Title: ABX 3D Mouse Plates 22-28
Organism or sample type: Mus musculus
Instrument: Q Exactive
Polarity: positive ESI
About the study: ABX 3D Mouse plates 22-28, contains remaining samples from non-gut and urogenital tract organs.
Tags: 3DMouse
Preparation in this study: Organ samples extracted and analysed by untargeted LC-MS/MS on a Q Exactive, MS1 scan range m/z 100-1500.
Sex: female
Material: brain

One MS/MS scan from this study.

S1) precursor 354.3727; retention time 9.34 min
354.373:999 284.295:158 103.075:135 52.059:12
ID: [M+H]+ of C23H47NO; probably amylamine-C18:0, CCCCCCCCCCCCCCCCCC(=O)NCCCCC or a near isomer. A better scan would help confirm this. Confidence 0.79.
Peak assignments: 354.373: precursor; 284.295: C18H38NO+
